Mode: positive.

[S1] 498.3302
[498.3300]=55 = C24H44N5O6+ precursor
[381.2039]=96 = C19H29N2O6+ (C5H15N3 lost)
[376.2092]=50
[367.2341]=53
[353.2092]=358 = C18H29N2O5+ (C6H15N3O lost)
[352.2067]=202
[351.2039]=104 = C17H27N4O4+ (C7H17NO2 lost)
[339.2401]=70 = C17H31N4O3+ (C7H13NO3 lost)
[328.2236]=46 = C16H30N3O4+ (C8H14N2O2 lost)
[268.1664]=124 = C13H22N3O3+
[268.1198]=117
[267.1180]=121 = C21H15+
[266.1144]=123 = C12H16N3O4+
[240.1709]=72 = C12H22N3O2+
[217.1342]=51 = C13H17N2O+
[211.1447]=108 = C11H19N2O2+
[185.1561]=55
[184.1535]=91
[183.1498]=353 = C10H19N2O+
[155.0820]=194 = C7H11N2O2+
[127.0871]=113 = C6H11N2O+
[86.0972]=159 = C5H12N+
[72.0816]=105 = C4H10N+
[71.0694]=188
[70.0660]=1000 = C4H8N+
Result: Likely formula C24H43N5O6 ([M+H]+, ion C24H44N5O6+). Likely class: Polypeptides. A better scan would help confirm this. Estimated probability 0.90. RT 501 s.

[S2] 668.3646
[555.3152]=195 = C25H43N6O8+ (C5H7NO2 lost)
[458.2621]=79 = C20H36N5O7+
[440.2513]=45
[409.2460]=43
[312.1923]=66 = C15H26N3O4+
[308.1975]=120 = C16H26N3O3+
[248.1247]=166 = C9H18N3O5+
[229.1552]=151 = C11H21N2O3+
[212.1034]=90 = C9H14N3O3+
[211.1447]=259 = C11H19N2O2+
[195.1134]=73 = C10H15N2O2+
[183.1497]=313 = C10H19N2O+
[147.0768]=114 = C5H11N2O3+
[126.0555]=120 = C6H8NO2+
[98.0607]=125 = C5H8NO+
[86.0972]=353 = C5H12N+
[70.0660]=1000 = C4H8N+
Result: Likely formula C30H49N7O10 ([M+H]+, ion C30H50N7O10+). Estimated probability 0.78. RT 501 s.

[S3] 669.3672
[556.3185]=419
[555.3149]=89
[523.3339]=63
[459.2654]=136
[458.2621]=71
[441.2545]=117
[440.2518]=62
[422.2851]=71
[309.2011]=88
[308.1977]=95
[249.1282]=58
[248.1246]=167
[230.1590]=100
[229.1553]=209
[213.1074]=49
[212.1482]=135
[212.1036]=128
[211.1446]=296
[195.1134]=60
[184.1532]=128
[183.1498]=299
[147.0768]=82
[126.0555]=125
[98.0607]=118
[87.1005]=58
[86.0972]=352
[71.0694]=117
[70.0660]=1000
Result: Likely formula C30H49N7O10 ([M+H]+, ion C30H50N7O10+). The selected precursor is its M+1 isotope peak. Estimated probability 0.72. RT 502 s.

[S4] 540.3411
[540.3419]=113 = C26H46N5O7+ precursor
[427.2563]=550 = C20H35N4O6+ (C6H11NO lost)
[330.2032]=177 = C15H28N3O5+
[312.1925]=51 = C15H26N3O4+
[308.1979]=91 = C16H26N3O3+
[233.1504]=55 = C10H21N2O4+
[211.1447]=453 = C11H19N2O2+
[195.1135]=46 = C10H15N2O2+
[183.1498]=556 = C10H19N2O+
[126.0555]=129 = C6H8NO2+
[98.0607]=121 = C5H8NO+
[86.0972]=424 = C5H12N+
[70.0660]=1000 = C4H8N+
Result: [M+H]+ of C26H45N5O7; a weak lead is CCC(C)C(N)C(=O)N1CCCC1C(=O)N1CCCC1C(=O)NC(CC(C)C)C(=O)NC(C(=O)O)C(C)O or something close to it. Likely class: Polypeptides. Estimated probability 0.52. RT 502 s.
Chance of each structure for C26H45N5O7 [M+H]+: CCC(C)C(N)C(=O)N1CCCC1C(=O)N1CCCC1C(=O)NC(CC(C)C)C(=O)NC(C(=O)O)C(C)O 28%; CCC(C)C(N)C(=O)N1CCCC1C(=O)N1CCCC1C(=O)NC(C(=O)NC(C(=O)O)C(C)O)C(C)CC (in silico) 3%; CC(C)CC(N)C(=O)N1CCCC1C(=O)N1CCCC1C(=O)NC(CC(C)C)C(=O)NC(C(=O)O)C(C)O (in silico) 3%; something else 66%

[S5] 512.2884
[512.2894]=113 = C27H38N5O5+ precursor
[484.2962]=85
[399.2039]=125 = C21H27N4O4+ (C6H11NO lost)
[302.1499]=125
[284.1401]=526 = C16H18N3O2+
[256.1449]=147 = C15H18N3O+
[229.1553]=372 = C11H21N2O3+
[211.1445]=108 = C11H19N2O2+
[183.1501]=225 = C10H19N2O+
[155.0817]=102 = C7H11N2O2+
[129.1028]=47 = C6H13N2O+
[120.0813]=153 = C8H10N+
[116.0713]=86 = C5H10NO2+
[98.0607]=83 = C5H8NO+
[86.0972]=209 = C5H12N+
[84.0814]=83 = C5H10N+
[70.0660]=1000 = C4H8N+
Result: Likely formula C27H37N5O5 ([M+H]+, ion C27H38N5O5+). Estimated probability 0.85. RT 504 s.

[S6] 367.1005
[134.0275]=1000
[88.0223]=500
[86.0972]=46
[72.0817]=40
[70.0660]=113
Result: Ranked ion formulas (unconfirmed): C13H23N2O6S2+, score 0.36. RT 505 s.

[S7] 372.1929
[372.1925]=179 = C20H26N3O4+ precursor
[356.0712]=139
[286.0103]=147
[285.0107]=88
[275.1392]=203 = C15H19N2O3+ (C5H7NO lost)
[257.1292]=583 = C15H17N2O2+ (C5H9NO2 lost)
[229.1342]=525 = C14H17N2O+ (C6H9NO3 lost)
[201.1393]=918 = C13H17N2+ (C7H9NO4 lost)
[132.0813]=1000 = C9H10N+
[128.0712]=574 = C6H10NO2+
[116.0710]=68 = C5H10NO2+
[91.0582]=212
[86.0971]=72 = C5H12N+
[84.0815]=172 = C5H10N+
[73.0476]=182
[70.0660]=571 = C4H8N+
Result: Likely formula C20H25N3O4 ([M+H]+, ion C20H26N3O4+). Likely class: Carboxylic acids and derivatives. Estimated probability 0.86. RT 508 s.
Chance of each structure for C20H25N3O4 [M+H]+: O=C(O)C1CCCN1C(=O)C(Cc1ccccc1)N1CN2CCCC2C1=O (in silico) 10%; something else 90%

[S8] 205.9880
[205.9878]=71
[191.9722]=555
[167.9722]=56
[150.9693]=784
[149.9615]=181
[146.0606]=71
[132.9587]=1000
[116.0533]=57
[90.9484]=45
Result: Reads as inorganic or metal-containing ion. Estimated probability 0.80. RT 508 s.

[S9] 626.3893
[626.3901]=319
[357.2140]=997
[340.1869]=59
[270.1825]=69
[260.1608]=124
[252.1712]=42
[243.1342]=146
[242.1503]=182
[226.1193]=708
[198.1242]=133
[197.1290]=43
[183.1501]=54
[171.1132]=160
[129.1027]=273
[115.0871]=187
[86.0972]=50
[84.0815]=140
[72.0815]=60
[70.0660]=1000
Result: Fragments with one fitting formula: 171.1132 C8H15N2O2+, 129.1027 C6H13N2O+, 115.0871 C5H11N2O+, 86.0972 C5H12N+, 84.0815 C5H10N+, 72.0815 C4H10N+. RT 511 s.

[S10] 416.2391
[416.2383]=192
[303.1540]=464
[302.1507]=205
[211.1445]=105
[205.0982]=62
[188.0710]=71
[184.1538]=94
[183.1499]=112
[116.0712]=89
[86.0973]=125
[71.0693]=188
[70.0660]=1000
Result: Likely formula C22H30N4O4 ([M+H]+, ion C22H31N4O4+). Likely class: Carboxylic acids and derivatives. The selected precursor is its M+1 isotope peak. Estimated probability 0.82. RT 511 s.

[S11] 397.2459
[397.2456]=499 = C19H33N4O5+ precursor
[379.3145]=107
[355.1064]=47
[353.6577]=42
[341.1339]=132
[337.0963]=46
[297.1167]=106
[280.1664]=124 = C14H22N3O3+ (C5H11NO2 lost)
[223.1447]=418 = C12H19N2O2+ (C7H14N2O3 lost)
[195.1499]=476 = C11H19N2O+
[187.1078]=50 = C8H15N2O3+
[183.1130]=57 = C9H15N2O2+
[167.1549]=702 = C10H19N2+
[116.0713]=52 = C5H10NO2+
[115.0870]=105 = C5H11N2O+
[98.0971]=302 = C6H12N+
[86.0972]=913 = C5H12N+
[84.0816]=214 = C5H10N+
[72.0816]=47 = C4H10N+
[70.0660]=1000 = C4H8N+
[69.0708]=47 = C5H9+
[60.0453]=197 = C2H6NO+
Result: Ion formula probably C19H33N4O5+. Estimated probability 0.51. RT 512 s.

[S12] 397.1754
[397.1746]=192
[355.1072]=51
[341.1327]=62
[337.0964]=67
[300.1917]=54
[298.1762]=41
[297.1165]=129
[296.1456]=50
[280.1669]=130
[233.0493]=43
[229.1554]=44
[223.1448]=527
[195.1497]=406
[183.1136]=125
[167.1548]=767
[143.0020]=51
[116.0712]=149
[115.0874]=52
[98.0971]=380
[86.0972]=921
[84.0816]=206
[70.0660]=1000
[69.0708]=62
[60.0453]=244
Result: Fragments with one fitting formula: 167.1548 C10H19N2+, 116.0712 C5H10NO2+, 115.0874 C5H11N2O+, 98.0971 C6H12N+, 86.0972 C5H12N+. RT 512 s.

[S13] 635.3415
[427.2572]=40 = C20H35N4O6+
[391.2354]=80
[314.1718]=822 = C14H24N3O5+
[296.1613]=121 = C14H22N3O4+
[217.1189]=371 = C9H17N2O4+
[129.1027]=106 = C6H13N2O+
[86.0971]=234 = C5H12N+
[70.0660]=1000 = C4H8N+
Result: Likely formula C30H46N6O9 ([M+H]+, ion C30H47N6O9+). Estimated probability 0.77. RT 513 s.
Chance of each structure for C30H46N6O9 [M+H]+: CC(C)CC(NC(=O)C1CCCN1C(=O)C1CCC(=O)N1)C(=O)N1CCCC1C(=O)N1CCCC1C(=O)NC(C(=O)O)C(C)O (in silico) 12%; something else 88%

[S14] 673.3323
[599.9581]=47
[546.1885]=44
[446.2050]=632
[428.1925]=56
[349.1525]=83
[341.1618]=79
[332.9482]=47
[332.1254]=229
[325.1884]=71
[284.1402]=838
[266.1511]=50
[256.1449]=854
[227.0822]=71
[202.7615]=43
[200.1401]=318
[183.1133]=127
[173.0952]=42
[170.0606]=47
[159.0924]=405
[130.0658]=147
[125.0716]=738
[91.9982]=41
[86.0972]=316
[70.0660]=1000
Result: Fragments with one fitting formula: 159.0924 C10H11N2+, 130.0658 C9H8N+, 125.0716 C6H9N2O+, 86.0972 C5H12N+. RT 513 s.

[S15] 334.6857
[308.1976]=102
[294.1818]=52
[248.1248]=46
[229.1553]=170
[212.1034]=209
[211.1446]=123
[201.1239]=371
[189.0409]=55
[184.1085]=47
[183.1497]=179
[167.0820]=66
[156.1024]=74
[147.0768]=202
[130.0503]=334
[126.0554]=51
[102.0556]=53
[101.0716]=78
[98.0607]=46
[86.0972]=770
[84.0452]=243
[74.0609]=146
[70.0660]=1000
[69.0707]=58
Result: Fragments with one fitting formula: 130.0503 C5H8NO3+, 126.0554 C6H8NO2+, 102.0556 C4H8NO2+, 101.0716 C4H9N2O+, 86.0972 C5H12N+, 84.0452 C4H6NO+. RT 517 s.

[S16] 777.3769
[777.3768]=1000 = C33H54N8NaO12+ precursor
[768.5046]=63
[708.0679]=56
[664.2952]=109
[616.9427]=50
[575.3174]=715
[489.4991]=62
[485.8988]=58
[469.0696]=54 = C12H14N8NaO11+
[462.2337]=539
[365.1804]=241
[349.1490]=71
[347.1687]=80
[304.1108]=54
[277.1433]=48 = C15H18N4Na+
[212.1035]=69 = C9H14N3O3+
[170.9847]=44
[161.1302]=52
[90.0196]=44 = C2H4NO3+
[87.9333]=43
[86.0972]=63 = C5H12N+
[76.9745]=45
[76.0064]=55
[70.0660]=104 = C4H8N+
[62.0015]=41
Result: Ion formula probably C33H54N8NaO12+. A better scan would help confirm this. Estimated probability 0.73. RT 518 s.

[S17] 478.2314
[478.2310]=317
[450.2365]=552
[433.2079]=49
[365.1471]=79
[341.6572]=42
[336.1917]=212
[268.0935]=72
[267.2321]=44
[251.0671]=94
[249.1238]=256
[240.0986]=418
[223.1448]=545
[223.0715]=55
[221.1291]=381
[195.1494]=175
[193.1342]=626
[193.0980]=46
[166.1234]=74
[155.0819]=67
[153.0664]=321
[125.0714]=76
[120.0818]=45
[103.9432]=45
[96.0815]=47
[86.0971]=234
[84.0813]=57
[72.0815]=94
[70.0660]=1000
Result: Losses from the precursor: CO to 450.2365. Fragments with one fitting formula: 166.1234 C10H16NO+, 155.0819 C7H11N2O2+, 153.0664 C7H9N2O2+, 125.0714 C6H9N2O+, 86.0971 C5H12N+, 84.0813 C5H10N+, 72.0815 C4H10N+. RT 520 s.

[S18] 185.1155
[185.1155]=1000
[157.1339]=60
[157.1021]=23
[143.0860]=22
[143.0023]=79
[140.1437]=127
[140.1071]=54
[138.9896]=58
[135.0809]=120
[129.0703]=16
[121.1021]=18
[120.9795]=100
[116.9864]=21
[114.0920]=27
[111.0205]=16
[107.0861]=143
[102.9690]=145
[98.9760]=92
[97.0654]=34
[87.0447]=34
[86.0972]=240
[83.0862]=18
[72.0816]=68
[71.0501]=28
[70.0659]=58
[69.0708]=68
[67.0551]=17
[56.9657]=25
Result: Fragments with one fitting formula: 140.1071 C8H14NO+, 114.0920 C6H12NO+. RT 521 s.

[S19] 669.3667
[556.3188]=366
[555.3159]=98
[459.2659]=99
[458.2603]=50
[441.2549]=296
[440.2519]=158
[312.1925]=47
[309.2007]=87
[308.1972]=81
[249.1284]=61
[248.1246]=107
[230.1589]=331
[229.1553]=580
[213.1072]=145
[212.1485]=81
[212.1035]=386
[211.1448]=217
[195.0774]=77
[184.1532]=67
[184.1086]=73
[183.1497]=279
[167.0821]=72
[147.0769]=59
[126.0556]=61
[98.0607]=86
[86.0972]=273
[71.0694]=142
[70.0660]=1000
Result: Likely formula C30H49N7O10 ([M+H]+, ion C30H50N7O10+). The selected precursor is its M+1 isotope peak. Estimated probability 0.73. RT 523 s.

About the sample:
Organism: Bacillus amyloliquefaciens
Acquired on: Q Exactive
Preparation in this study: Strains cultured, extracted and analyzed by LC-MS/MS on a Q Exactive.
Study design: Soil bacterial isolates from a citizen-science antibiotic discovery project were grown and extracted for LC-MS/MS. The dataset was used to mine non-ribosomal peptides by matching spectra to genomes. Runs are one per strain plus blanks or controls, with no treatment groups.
Strain: GZYCT-4
Data set: Tiny Earth JGI strains Batch 1
